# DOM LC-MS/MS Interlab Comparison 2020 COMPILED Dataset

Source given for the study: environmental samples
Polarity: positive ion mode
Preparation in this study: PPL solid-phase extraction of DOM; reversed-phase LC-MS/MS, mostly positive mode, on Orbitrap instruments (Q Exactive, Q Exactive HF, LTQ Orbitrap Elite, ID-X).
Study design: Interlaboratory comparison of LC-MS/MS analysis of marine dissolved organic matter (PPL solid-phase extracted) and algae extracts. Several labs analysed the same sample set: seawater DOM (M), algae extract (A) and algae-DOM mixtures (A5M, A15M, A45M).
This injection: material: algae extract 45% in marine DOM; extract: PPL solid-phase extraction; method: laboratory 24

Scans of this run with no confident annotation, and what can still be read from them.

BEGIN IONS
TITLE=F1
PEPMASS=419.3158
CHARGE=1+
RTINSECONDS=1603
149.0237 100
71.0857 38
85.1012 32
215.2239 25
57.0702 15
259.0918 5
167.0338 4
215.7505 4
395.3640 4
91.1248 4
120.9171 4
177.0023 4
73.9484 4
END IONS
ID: Tentative formulas, best first: C26H43O4+ (56% of fragment height). Top candidate: [M+H]+ of C26H42O4. Under C26H43O4+: assigned ions: 167.0338 C8H7O4+, 149.0237 C8H5O3+, 85.1012 C6H13+, 71.0857 C5H11+, 57.0702 C4H9+. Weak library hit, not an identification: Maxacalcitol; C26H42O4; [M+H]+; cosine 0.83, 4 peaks.

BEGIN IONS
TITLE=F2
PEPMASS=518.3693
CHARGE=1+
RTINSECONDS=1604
159.0654 100 C7H11O4+
381.3002 62 C23H41O4+
216.1647 22
304.1615 10
416.8484 8
388.8994 7
400.8423 6
262.2598 6
190.0219 6
248.1328 6
254.9630 6
72.8808 5
154.0263 5
254.8585 5
249.9319 5
67.0475 5
END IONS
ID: [M+NH4]+ of C27H48O8; a weak lead is 2,3-diacetyloxypropyl 12-acetyloxyoctadecanoate, CCCCCCC(CCCCCCCCCCC(=O)OCC(COC(C)=O)OC(C)=O)OC(C)=O or something close to it. A better scan would help confirm this.
Candidates for C27H48O8 [M+NH4]+, with the chance of each: 2,3-diacetyloxypropyl 12-acetyloxyoctadecanoate, CCCCCCC(CCCCCCCCCCC(=O)OCC(COC(C)=O)OC(C)=O)OC(C)=O, p=35%; 1,3-diacetyloxypropan-2-yl 12-acetyloxyoctadecanoate, CCCCCCC(CCCCCCCCCCC(=O)OC(COC(C)=O)COC(C)=O)OC(C)=O, p=6%; 2,3-diacetyloxypropyl 10-acetyloxyoctadecanoate, CCCCCCCCC(CCCCCCCCC(=O)OCC(COC(C)=O)OC(C)=O)OC(C)=O, p=3%; something else, p=56%

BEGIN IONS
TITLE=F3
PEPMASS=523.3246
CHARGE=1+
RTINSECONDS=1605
523.3245 100 C27H48NaO8+ (precursor)
463.3032 41 C25H44NaO6+ (loss of C2H4O2)
365.2662 10 C20H38NaO4+
403.2821 7 C23H40NaO4+
191.0746 5
167.9158 5
234.2255 5
265.8813 5
268.7305 5
143.9119 5
51.9866 5
304.1567 4
53.9332 4
130.9576 4
92.0467 4
END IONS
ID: Likely formula C27H48O8 ([M+Na]+, ion C27H48NaO8+). A better scan would help confirm this.
Candidates for C27H48O8 [M+Na]+, with the chance of each: 2,3-diacetyloxypropyl 12-acetyloxyoctadecanoate, CCCCCCC(CCCCCCCCCCC(=O)OCC(COC(C)=O)OC(C)=O)OC(C)=O, p=14%; CCCCCCCC(CCCCCCCCCC(=O)OCC(COC(C)=O)OC(C)=O)OC(C)=O, p=5%; 2,3-diacetyloxypropyl 3-acetyloxyoctadecanoate, CCCCCCCCCCCCCCCC(CC(=O)OCC(COC(C)=O)OC(C)=O)OC(C)=O, p=4%; 1,3-diacetyloxypropan-2-yl 9-acetyloxyoctadecanoate, CCCCCCCCCC(CCCCCCCC(=O)OC(COC(C)=O)COC(C)=O)OC(C)=O, p=3%; something else, p=74%

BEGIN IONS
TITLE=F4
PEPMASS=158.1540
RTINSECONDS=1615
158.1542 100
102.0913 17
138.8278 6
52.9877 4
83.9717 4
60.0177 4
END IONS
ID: Likely formula C9H19NO ([M+H]+, ion C9H20NO+).

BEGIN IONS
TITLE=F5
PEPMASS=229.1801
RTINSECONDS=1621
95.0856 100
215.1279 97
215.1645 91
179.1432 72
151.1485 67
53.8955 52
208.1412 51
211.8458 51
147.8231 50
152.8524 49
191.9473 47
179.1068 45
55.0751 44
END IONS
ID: Ion formula probably C13H25O3+.

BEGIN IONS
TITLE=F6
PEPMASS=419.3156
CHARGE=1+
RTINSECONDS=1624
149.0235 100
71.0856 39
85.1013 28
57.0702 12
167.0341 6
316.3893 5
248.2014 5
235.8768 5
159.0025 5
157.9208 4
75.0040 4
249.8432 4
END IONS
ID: Tentative formulas, best first: C26H43O4+ (62% of fragment height). Top candidate: [M+H]+ of C26H42O4. Under C26H43O4+: fragments: 167.0341 C8H7O4+, 149.0235 C8H5O3+, 85.1013 C6H13+, 71.0856 C5H11+, 57.0702 C4H9+. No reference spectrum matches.

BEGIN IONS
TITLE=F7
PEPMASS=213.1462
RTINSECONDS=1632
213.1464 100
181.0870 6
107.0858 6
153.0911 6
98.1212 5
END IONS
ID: Ion formula C10H22NaO3+; adduct and structure open. Another ion of the same compound would help confirm this.

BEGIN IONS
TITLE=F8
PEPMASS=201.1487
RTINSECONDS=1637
123.1171 100 C9H15+ (loss of C2H6O3)
81.0700 55 C6H9+
201.1474 52 C11H21O3+ (precursor)
123.0808 48 C8H11O+ (loss of C3H10O2)
169.1221 33 C10H17O2+ (loss of CH4O)
119.0856 27 C9H11+ (loss of C2H10O3)
151.0754 25
83.0604 24
92.0432 24
54.0350 23
95.0649 23
151.0436 22
109.0025 20
52.0011 19
END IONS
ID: Ion formula probably C11H21O3+.
Candidates for C11H20O3 [M+H]+, with the chance of each: 3-Nonanon-1-yl acetate, CCCCCCC(=O)CCOC(C)=O, p=14%; 2-(4-methoxycyclohexyl)butanoic acid, CCC(C(=O)O)C1CCC(OC)CC1, p=5%; something else, p=81%
